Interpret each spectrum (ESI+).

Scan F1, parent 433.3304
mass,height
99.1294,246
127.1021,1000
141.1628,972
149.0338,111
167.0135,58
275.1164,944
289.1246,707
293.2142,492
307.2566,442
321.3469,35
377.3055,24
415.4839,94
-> Composition C27H45O4+; not identified further. A better scan would help confirm this. Some main peaks are unassigned, so the spectrum may be mixed. Eluted at 2374 s.

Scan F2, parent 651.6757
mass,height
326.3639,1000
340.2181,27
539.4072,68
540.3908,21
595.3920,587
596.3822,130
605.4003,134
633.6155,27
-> Composition C42H87N2O2+; not identified further. A better scan would help confirm this. Eluted at 2379 s.

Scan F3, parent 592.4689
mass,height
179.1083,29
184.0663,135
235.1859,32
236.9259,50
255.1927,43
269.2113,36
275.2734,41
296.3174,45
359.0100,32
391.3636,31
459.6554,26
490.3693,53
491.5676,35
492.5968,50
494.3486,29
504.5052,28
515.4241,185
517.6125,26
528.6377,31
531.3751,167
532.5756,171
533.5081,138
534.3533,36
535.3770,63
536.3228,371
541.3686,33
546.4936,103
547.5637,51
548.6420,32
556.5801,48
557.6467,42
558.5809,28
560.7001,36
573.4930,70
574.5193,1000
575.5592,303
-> Composition C32H67NO6P+; not identified further. A better scan would help confirm this. Some main peaks are unassigned, so the spectrum may be mixed. Eluted at 2377 s.

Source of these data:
Sample origin: Homo sapiens
Acquired on: LTQ Orbitrap Velos
Treatment: icMERS-CoV infection
Material: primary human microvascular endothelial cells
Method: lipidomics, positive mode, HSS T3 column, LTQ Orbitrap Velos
Extract: MPLEx chloroform phase (lipids)
Time: 24 h
Title: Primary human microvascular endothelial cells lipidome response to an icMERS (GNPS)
